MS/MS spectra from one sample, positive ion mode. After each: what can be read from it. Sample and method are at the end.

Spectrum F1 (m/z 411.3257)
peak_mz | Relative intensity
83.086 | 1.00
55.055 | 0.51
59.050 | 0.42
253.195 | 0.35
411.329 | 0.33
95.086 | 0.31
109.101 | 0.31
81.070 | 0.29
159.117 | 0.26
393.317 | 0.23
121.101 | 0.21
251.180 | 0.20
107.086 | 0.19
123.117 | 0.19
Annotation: Likely formula C28H42O2 ([M+H]+, ion C28H43O2+). Elutes at 326 s.
Peak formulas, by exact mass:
55.055 C4H7+
59.050 C3H7O+
81.070 C6H9+
83.086 C6H11+
95.086 C7H11+
107.086 C8H11+
109.101 C8H13+
251.180 C19H23+
253.195 C19H25+
411.329 precursor
Ranked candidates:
CC(C=CC(C)C(C)(C)O)C1CCC2C3=CC=C4CC(O)CCC4(C)C3=CCC21C as [M+H]+ (in silico) (0.13)
1,25-Dihydroxylumisterol(3), CC(C=CC(C)C(C)(C)O)C1CCC2C3=CC=C4CC(O)CC(O)C4(C)C3CCC21C as [M+H-H2O]+ (0.04)
not listed (0.83)

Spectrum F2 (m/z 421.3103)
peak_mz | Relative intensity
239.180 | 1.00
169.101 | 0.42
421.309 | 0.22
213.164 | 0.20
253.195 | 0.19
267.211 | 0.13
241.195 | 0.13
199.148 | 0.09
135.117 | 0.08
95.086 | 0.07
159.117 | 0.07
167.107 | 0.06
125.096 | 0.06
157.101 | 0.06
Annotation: Composition C29H41O2+; not identified further. A better scan would help confirm this. Elutes at 324 s.
Peak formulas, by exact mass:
95.086 C7H11+
125.096 C8H13O+
157.101 C12H13+
167.107 C10H15O2+
169.101 C13H13+
199.148 C15H19+
213.164 C16H21+
239.180 C18H23+
241.195 C18H25+
253.195 C19H25+
267.211 C20H27+
421.309 precursor

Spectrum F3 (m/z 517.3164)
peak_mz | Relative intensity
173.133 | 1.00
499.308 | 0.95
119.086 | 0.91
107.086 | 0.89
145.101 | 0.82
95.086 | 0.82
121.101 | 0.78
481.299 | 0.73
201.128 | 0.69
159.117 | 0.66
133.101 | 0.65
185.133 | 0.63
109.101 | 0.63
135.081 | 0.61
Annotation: Likely formula C30H44O7 ([M+H]+, ion C30H45O7+). Elutes at 223 s.
Peak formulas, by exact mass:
95.086 C7H11+
107.086 C8H11+
109.101 C8H13+
119.086 C9H11+
135.081 C9H11O+
185.133 C14H17+
201.128 C14H17O+

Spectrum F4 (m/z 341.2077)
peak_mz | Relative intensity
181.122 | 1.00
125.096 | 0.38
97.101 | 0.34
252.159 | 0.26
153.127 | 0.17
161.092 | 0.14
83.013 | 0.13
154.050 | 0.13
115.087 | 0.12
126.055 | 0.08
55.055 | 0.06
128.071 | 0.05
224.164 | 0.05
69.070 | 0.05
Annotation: Tentative composition C17H29N2O5+. Elutes at 218 s.
Peak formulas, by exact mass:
55.055 C4H7+
69.070 C5H9+
83.013 C4H3O2+
97.101 C7H13+
115.087 C5H11N2O+
125.096 C8H13O+
126.055 C6H8NO2+
128.071 C6H10NO2+
153.127 C10H17O+
154.050 C7H8NO3+
161.092 C6H13N2O3+
181.122 C11H17O2+
224.164 C13H22NO2+
252.159 C14H22NO3+ loss of C3H7NO2

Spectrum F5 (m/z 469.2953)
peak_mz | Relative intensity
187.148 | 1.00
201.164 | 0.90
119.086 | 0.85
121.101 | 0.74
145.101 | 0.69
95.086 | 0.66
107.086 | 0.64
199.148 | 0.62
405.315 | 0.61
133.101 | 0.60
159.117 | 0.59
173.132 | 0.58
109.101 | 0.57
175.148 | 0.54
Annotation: Tentative composition C29H41O5+. Elutes at 289 s.
Peak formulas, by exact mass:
95.086 C7H11+
107.086 C8H11+
109.101 C8H13+
119.086 C9H11+
175.148 C13H19+
187.148 C14H19+
199.148 C15H19+
201.164 C15H21+

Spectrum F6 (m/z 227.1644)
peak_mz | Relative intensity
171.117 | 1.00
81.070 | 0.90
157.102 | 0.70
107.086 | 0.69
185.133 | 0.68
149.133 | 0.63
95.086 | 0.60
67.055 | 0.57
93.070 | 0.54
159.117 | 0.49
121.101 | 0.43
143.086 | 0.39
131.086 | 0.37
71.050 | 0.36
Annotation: Likely formula C13H22O3 ([M+H]+, ion C13H23O3+). Elutes at 334 s.
Peak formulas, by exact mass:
67.055 C5H7+
71.050 C4H7O+
81.070 C6H9+
93.070 C7H9+
95.086 C7H11+
107.086 C8H11+
143.086 C11H11+ loss of C2H12O3
157.102 C12H13+ loss of CH10O3

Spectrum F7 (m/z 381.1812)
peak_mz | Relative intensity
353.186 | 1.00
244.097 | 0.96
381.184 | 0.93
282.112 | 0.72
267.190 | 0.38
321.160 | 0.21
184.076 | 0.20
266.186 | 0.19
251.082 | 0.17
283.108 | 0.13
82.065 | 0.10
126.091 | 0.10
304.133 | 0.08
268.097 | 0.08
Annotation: Mass differences fit CO to 353.186, C2H4O2 to 321.160. Formula candidates: C22H25N2O4+ (85% of fragment height). If right, neutral C22H24N2O4, [M+H]+. Assuming C22H25N2O4+: assigned ions: 353.186 C21H25N2O3+, 321.160 C20H21N2O2+, 304.133 C20H18NO2+, 283.108 C16H15N2O3+, 282.112 C17H16NO3+, 268.097 C16H14NO3+, 251.082 C15H11N2O2+, 244.097 C14H14NO3+, 184.076 C12H10NO+, 126.091 C7H12NO+, 82.065 C5H8N+. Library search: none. Elutes at 215 s.

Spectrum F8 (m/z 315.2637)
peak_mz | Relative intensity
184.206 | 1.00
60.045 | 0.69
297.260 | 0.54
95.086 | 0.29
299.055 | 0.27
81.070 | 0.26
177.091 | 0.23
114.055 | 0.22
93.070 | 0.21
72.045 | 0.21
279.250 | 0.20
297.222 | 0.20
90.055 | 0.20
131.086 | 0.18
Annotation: Fragments with one fitting formula: 114.055 C5H8NO2+, 95.086 C7H11+, 93.070 C7H9+, 90.055 C3H8NO2+, 81.070 C6H9+, 72.045 C3H6NO+, 60.045 C2H6NO+. No formula scored well. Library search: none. Elutes at 288 s.

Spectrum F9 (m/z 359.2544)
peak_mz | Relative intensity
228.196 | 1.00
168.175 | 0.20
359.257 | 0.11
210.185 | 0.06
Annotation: Formula candidates: C18H35N2O5+ (97% of fragment height). If right, neutral C18H34N2O5, [M+H]+. Assuming C18H35N2O5+: fragments: 228.196 C13H26NO2+, 210.185 C13H24NO+, 168.175 C11H22N+. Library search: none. Elutes at 252 s.

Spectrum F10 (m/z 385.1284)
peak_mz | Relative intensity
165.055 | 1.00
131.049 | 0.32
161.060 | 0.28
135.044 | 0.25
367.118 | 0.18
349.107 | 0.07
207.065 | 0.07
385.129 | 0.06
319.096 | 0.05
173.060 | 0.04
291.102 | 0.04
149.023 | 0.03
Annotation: Tentatively COc1cc(CC2C(=O)OCC2Cc2ccc3c(c2)OCO3)cc2c1OCO2 (C21H20O7, [M+H]+). Elutes at 336 s.
Peak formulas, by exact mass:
131.049 C9H7O+
135.044 C8H7O2+
161.060 C10H9O2+
165.055 C9H9O3+
173.060 C11H9O2+
207.065 C11H11O4+
291.102 C19H15O3+ loss of C2H6O4
319.096 C20H15O4+ loss of CH6O3
349.107 C21H17O5+ loss of 2 H2O
367.118 C21H19O6+ loss of H2O
385.129 precursor
Ranked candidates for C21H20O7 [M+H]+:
COc1cc(CC2C(=O)OCC2Cc2ccc3c(c2)OCO3)cc2c1OCO2 (0.63)
not listed (0.37)

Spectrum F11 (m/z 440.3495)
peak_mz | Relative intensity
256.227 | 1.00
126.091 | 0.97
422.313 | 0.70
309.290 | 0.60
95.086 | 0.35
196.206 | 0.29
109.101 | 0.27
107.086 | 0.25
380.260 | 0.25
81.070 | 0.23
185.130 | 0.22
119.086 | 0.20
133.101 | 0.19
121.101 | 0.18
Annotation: Fragments with one fitting formula: 126.091 C7H12NO+, 119.086 C9H11+, 109.101 C8H13+, 107.086 C8H11+, 95.086 C7H11+, 81.070 C6H9+. No formula scored well. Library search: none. Elutes at 299 s.

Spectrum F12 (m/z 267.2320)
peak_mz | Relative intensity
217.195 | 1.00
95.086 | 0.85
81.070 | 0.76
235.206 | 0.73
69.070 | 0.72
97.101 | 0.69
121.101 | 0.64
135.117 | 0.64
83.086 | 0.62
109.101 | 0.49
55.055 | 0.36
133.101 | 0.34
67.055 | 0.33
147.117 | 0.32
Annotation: Composition C17H31O2+; not identified further. Elutes at 322 s.
Peak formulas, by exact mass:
55.055 C4H7+
67.055 C5H7+
69.070 C5H9+
81.070 C6H9+
83.086 C6H11+
95.086 C7H11+
97.101 C7H13+
109.101 C8H13+
217.195 C16H25+ loss of CH6O2
235.206 C16H27O+ loss of CH4O

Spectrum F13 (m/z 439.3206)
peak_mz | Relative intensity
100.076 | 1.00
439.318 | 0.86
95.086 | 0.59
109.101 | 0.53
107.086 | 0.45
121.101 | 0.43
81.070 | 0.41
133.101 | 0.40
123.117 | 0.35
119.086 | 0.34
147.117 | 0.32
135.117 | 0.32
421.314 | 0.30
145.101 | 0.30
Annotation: Fragments with one fitting formula: 119.086 C9H11+, 109.101 C8H13+, 107.086 C8H11+, 100.076 C5H10NO+, 95.086 C7H11+, 81.070 C6H9+. No formula scored well. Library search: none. Elutes at 258 s.

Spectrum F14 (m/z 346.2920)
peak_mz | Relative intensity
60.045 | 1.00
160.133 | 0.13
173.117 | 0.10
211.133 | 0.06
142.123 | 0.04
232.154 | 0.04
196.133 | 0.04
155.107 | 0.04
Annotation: Fragments with one fitting formula: 60.045 C2H6NO+. No formula scored well. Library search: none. Elutes at 229 s.

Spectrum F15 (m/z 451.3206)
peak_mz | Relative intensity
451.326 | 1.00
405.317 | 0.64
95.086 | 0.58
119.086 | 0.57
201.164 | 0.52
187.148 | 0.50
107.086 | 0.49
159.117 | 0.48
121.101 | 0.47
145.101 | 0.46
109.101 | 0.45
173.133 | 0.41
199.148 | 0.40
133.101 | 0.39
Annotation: Fragments with one fitting formula: 119.086 C9H11+, 109.101 C8H13+, 107.086 C8H11+, 95.086 C7H11+. No formula scored well. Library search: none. Elutes at 301 s.

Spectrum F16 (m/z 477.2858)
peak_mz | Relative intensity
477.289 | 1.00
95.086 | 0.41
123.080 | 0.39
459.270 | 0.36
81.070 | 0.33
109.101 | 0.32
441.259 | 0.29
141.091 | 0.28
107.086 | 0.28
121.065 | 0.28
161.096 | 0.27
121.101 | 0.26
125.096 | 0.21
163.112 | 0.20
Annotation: Tentative composition C27H42NO4S+. The selected precursor is its M+1 isotope peak. Elutes at 252 s.

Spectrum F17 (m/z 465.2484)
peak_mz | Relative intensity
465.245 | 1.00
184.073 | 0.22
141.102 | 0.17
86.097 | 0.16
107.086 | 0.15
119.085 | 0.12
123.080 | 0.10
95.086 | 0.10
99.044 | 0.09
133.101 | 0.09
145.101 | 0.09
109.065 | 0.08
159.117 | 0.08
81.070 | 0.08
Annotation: Fragments with one fitting formula: 141.102 C7H13N2O+, 123.080 C8H11O+, 119.085 C9H11+, 109.065 C7H9O+, 107.086 C8H11+, 99.044 C5H7O2+, 95.086 C7H11+, 86.097 C5H12N+, 81.070 C6H9+. Formula candidates: C26H33N4O4+ (100% of fragment height). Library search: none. Elutes at 225 s.

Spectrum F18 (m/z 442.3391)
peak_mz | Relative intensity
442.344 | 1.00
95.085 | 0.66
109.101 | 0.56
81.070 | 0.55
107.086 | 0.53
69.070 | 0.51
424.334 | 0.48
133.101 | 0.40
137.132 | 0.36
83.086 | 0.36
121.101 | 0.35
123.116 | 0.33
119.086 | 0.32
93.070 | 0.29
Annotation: Tentative composition C29H45O3+. The selected precursor is its M+1 isotope peak. Elutes at 293 s.

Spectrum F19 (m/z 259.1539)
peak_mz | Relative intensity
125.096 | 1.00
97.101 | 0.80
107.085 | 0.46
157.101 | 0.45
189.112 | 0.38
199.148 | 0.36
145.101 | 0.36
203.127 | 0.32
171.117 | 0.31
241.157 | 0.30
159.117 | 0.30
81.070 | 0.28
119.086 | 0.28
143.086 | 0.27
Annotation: Mass differences fit C6H10O5 to 97.101. Fragments with one fitting formula: 125.096 C8H13O+, 107.085 C8H11+, 97.101 C7H13+, 81.070 C6H9+. No formula scored well. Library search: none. Elutes at 226 s.

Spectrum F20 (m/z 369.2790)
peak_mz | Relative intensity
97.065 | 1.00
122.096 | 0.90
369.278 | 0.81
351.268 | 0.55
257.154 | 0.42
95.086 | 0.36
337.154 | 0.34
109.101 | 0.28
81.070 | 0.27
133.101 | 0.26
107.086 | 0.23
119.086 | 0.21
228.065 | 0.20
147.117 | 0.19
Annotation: Tentative composition C25H37O2+. Elutes at 284 s.
Peak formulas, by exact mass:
81.070 C6H9+
95.086 C7H11+
97.065 C6H9O+
107.086 C8H11+
109.101 C8H13+
119.086 C9H11+
257.154 C17H21O2+
351.268 C25H35O+ loss of H2O
369.278 precursor
Ranked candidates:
Variecolin, C=C(C)C1CCC2(C)CCC3(C)CC4C(C)CC(=O)C4C(C=O)=CCC3C12 as [M+H]+ (0.08)
CC(CCCC(=O)O)C1CCC2C3CCC4=CC(=O)CCC4(C)C3CCC12C as [M+H-H2O]+ (0.03)
not listed (0.89)

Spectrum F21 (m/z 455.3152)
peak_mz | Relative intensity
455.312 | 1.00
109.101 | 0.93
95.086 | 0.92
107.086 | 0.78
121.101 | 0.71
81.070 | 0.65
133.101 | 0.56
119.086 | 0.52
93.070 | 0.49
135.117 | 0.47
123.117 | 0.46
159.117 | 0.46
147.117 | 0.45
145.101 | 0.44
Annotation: Formula candidates: C29H43O4+ (95% of fragment height). Assuming C29H43O4+: assigned ions: 119.086 C9H11+, 109.101 C8H13+, 107.086 C8H11+, 95.086 C7H11+, 93.070 C7H9+, 81.070 C6H9+. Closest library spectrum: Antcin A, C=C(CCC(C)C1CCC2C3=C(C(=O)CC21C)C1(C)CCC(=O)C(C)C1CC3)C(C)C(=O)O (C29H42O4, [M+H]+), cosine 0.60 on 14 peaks; too weak to name it. Elutes at 316 s.

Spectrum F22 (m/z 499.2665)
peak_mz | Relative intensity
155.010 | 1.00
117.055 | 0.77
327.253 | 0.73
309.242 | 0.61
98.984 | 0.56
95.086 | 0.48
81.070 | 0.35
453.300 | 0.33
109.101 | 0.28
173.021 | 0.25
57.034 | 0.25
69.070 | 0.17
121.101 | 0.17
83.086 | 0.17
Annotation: Likely formula C22H43O10P ([M+H]+, ion C22H44O10P+). Class: Glycerophospholipids. Elutes at 338 s.
Peak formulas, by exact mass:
57.034 C3H5O+
69.070 C5H9+
81.070 C6H9+
83.086 C6H11+
95.086 C7H11+
98.984 H4O4P+
109.101 C8H13+
117.055 C5H9O3+
155.010 C3H8O5P+
173.021 C3H10O6P+
309.242 C19H33O3+
327.253 C19H35O4+

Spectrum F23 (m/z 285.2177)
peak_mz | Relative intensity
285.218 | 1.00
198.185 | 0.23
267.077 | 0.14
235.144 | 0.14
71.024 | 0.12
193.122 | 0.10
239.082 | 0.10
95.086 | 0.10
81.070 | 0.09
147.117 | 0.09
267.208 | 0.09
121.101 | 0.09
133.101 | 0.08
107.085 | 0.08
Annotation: Tentative composition C15H29N2O3+. A better scan would help confirm this. Elutes at 218 s.
Peak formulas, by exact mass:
71.024 C2H3N2O+
81.070 C6H9+
95.086 C7H11+
107.085 C8H11+
193.122 C12H17O2+ loss of C3H12N2O
198.185 C12H24NO+ loss of C3H5NO2
267.208 C15H27N2O2+ loss of H2O
285.218 precursor

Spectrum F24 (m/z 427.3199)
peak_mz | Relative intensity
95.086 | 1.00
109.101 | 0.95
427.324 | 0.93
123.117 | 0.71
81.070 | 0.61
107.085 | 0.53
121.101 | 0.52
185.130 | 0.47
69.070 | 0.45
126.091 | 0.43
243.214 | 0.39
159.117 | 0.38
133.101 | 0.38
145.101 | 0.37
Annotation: Fragments with one fitting formula: 126.091 C7H12NO+, 109.101 C8H13+, 107.085 C8H11+, 95.086 C7H11+, 81.070 C6H9+, 69.070 C5H9+. No formula scored well. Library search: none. Elutes at 294 s.

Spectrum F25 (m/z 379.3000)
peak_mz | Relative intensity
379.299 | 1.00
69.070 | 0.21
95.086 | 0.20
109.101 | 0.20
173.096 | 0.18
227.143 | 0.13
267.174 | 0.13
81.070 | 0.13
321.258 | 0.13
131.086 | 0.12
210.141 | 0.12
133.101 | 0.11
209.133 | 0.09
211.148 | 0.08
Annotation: Tentative composition C27H39O+. Another ion of the same compound would help confirm this. Elutes at 329 s.
Peak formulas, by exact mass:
69.070 C5H9+
81.070 C6H9+
95.086 C7H11+
109.101 C8H13+
173.096 C12H13O+
209.133 C16H17+
210.141 C16H18+•
211.148 C16H19+
227.143 C16H19O+
267.174 C19H23O+
321.258 C24H33+ loss of C3H6O
379.299 precursor

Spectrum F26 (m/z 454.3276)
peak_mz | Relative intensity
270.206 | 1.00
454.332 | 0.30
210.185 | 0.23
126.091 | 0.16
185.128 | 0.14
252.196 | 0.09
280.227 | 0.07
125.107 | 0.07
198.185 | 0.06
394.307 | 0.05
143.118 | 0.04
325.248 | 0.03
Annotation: Tentative composition C24H44N3O5+. Elutes at 222 s.
Peak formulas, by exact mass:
125.107 C7H13N2+
126.091 C7H12NO+
185.128 C9H17N2O2+
198.185 C12H24NO+
210.185 C13H24NO+
252.196 C15H26NO2+
270.206 C15H28NO3+
280.227 C17H30NO2+
394.307 C22H40N3O3+ loss of C2H4O2
454.332 precursor

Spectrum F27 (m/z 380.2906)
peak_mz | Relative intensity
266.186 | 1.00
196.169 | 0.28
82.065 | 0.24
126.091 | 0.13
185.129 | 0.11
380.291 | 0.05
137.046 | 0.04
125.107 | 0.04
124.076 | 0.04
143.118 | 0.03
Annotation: Formula candidates: C21H38N3O3+ (87% of fragment height). If right, neutral C21H37N3O3, [M+H]+. Assuming C21H38N3O3+: peaks explained: 266.186 C14H24N3O2+, 196.169 C12H22NO+, 185.129 C9H17N2O2+, 126.091 C7H12NO+, 125.107 C7H13N2+, 82.065 C5H8N+. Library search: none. Elutes at 213 s.

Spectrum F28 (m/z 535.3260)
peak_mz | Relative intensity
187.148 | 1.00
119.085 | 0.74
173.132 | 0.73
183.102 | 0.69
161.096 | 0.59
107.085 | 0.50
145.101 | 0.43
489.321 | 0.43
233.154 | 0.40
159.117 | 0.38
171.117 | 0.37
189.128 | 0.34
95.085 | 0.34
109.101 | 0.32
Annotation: Mass differences fit CH2O2 to 489.321. Formula candidates: C30H47O8+ (100% of fragment height). Assuming C30H47O8+: assigned ions: 489.321 C29H45O6+, 233.154 C15H21O2+, 189.128 C13H17O+, 187.148 C14H19+, 183.102 C10H15O3+, 171.117 C13H15+, 161.096 C11H13O+, 119.085 C9H11+, 109.101 C8H13+, 107.085 C8H11+, 95.085 C7H11+. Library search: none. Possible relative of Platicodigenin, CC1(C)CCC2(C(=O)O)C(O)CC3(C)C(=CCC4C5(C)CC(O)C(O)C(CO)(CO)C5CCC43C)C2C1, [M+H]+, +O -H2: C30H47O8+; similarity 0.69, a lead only. Elutes at 217 s.

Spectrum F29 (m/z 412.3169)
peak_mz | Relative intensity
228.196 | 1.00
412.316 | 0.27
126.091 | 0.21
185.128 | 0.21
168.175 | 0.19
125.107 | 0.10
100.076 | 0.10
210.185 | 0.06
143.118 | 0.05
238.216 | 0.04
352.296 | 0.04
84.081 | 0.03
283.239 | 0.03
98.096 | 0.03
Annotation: Formula candidates: C22H42N3O4+ (97% of fragment height). If right, neutral C22H41N3O4, [M+H]+. Assuming C22H42N3O4+: peaks explained: 238.216 C15H28NO+, 228.196 C13H26NO2+, 210.185 C13H24NO+, 185.128 C9H17N2O2+, 168.175 C11H22N+, 143.118 C7H15N2O+, 126.091 C7H12NO+, 125.107 C7H13N2+, 100.076 C5H10NO+. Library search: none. Elutes at 263 s.

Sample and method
Source given for the study: environmental samples
Acquired on: Q Exactive
Sample: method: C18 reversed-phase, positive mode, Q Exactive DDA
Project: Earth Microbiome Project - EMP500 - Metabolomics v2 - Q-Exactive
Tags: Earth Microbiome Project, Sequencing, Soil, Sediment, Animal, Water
